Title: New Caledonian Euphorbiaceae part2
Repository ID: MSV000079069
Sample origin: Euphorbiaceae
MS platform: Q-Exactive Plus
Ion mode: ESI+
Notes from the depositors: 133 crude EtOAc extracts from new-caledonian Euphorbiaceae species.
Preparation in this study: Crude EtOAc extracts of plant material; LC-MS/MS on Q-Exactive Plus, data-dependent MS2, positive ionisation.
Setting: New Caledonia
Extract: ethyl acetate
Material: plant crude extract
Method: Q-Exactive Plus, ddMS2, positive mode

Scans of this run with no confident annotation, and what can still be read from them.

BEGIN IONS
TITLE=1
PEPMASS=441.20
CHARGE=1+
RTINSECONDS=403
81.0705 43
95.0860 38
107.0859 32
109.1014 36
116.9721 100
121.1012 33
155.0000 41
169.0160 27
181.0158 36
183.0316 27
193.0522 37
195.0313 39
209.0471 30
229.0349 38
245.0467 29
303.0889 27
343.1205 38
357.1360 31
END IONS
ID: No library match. No formula scored well. Low-mass fragments fit 109.1014 C8H13+, 95.0860 C7H11+, 81.0705 C6H9+.

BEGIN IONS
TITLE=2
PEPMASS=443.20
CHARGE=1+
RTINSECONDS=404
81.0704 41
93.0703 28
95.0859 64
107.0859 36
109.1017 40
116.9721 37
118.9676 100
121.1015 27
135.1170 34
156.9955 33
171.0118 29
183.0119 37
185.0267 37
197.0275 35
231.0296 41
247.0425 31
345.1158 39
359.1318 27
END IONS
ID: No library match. No formula scored well. Low-mass fragments fit 109.1017 C8H13+, 95.0859 C7H11+, 81.0704 C6H9+.

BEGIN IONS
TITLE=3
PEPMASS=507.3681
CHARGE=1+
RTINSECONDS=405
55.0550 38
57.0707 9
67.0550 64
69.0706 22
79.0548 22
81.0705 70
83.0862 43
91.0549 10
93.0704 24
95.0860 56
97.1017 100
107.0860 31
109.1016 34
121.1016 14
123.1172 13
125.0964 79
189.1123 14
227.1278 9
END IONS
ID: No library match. No formula scored well. Low-mass fragments fit 125.0964 C8H13O+, 97.1017 C7H13+, 81.0705 C6H9+.

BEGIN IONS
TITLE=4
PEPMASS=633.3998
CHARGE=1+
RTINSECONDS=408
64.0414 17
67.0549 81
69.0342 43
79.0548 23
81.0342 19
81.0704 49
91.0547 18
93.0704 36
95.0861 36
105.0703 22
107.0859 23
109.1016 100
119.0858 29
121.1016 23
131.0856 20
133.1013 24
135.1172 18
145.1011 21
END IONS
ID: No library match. No formula scored well. Low-mass fragments fit 109.1016 C8H13+, 93.0704 C7H9+, 81.0704 C6H9+.

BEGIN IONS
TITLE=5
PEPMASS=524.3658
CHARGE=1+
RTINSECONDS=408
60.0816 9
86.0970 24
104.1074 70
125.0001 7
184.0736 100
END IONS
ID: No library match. No formula scored well. Low-mass fragments fit 104.1074 C5H14NO+, 86.0970 C5H12N+.

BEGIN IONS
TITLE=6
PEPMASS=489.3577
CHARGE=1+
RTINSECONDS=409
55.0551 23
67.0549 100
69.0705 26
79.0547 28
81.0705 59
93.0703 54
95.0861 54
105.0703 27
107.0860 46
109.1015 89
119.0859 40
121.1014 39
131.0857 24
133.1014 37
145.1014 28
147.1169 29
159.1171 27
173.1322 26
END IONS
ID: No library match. No formula scored well. Low-mass fragments fit 109.1015 C8H13+, 93.0703 C7H9+, 81.0705 C6H9+.

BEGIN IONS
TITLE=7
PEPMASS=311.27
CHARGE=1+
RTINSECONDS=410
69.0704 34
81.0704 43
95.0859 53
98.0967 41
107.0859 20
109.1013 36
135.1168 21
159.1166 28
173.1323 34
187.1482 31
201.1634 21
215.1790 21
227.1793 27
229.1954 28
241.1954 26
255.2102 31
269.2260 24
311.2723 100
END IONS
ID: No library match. No formula scored well. Low-mass fragments fit 98.0967 C6H12N+, 95.0859 C7H11+, 81.0704 C6H9+.

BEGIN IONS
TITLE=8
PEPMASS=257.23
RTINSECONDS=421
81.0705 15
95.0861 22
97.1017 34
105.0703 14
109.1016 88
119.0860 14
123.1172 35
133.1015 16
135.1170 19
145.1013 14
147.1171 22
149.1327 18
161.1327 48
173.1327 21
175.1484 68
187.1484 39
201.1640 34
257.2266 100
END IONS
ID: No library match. No formula scored well. Low-mass fragments fit 97.1017 C7H13+.

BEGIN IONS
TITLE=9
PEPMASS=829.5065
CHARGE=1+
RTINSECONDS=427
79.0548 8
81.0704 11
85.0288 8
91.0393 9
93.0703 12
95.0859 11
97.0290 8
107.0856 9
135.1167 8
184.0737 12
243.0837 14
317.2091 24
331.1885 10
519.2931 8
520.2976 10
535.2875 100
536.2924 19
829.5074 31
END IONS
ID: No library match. No formula scored well. Low-mass fragments fit 95.0859 C7H11+, 93.0703 C7H9+, 81.0704 C6H9+.

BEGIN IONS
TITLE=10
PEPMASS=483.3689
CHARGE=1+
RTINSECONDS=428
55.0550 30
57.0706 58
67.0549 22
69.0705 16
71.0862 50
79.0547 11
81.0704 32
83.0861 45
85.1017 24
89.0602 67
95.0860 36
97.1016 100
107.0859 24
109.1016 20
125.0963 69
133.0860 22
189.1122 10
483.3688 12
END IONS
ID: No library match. No formula scored well. Low-mass fragments fit 125.0963 C8H13O+, 97.1016 C7H13+, 89.0602 C4H9O2+.

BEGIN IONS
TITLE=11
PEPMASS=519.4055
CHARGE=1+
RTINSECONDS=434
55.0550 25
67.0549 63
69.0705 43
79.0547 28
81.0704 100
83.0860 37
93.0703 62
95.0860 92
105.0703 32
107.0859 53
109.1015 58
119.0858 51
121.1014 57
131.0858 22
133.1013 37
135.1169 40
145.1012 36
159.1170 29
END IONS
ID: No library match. No formula scored well. Low-mass fragments fit 95.0860 C7H11+, 93.0703 C7H9+, 81.0704 C6H9+.

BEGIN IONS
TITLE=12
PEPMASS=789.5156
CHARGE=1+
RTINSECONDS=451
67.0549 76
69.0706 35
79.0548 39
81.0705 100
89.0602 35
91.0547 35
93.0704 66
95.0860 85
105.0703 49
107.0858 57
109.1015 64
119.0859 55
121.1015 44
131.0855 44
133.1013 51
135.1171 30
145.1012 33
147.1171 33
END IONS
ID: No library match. No formula scored well. Low-mass fragments fit 95.0860 C7H11+, 81.0705 C6H9+, 67.0549 C5H7+.

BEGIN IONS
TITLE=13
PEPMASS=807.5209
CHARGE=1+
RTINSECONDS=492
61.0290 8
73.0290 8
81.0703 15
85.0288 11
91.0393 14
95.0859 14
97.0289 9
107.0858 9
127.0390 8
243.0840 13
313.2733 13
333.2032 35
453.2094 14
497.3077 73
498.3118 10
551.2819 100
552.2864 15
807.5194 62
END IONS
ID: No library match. No formula scored well. Low-mass fragments fit 95.0859 C7H11+, 91.0393 C3H7O3+, 81.0703 C6H9+.

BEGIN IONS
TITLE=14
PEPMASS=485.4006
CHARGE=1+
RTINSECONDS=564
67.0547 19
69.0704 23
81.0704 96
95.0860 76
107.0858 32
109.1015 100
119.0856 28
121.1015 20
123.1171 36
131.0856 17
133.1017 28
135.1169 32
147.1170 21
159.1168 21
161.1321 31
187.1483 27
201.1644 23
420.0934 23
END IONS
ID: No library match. No formula scored well. Low-mass fragments fit 109.1015 C8H13+, 95.0860 C7H11+, 81.0704 C6H9+.
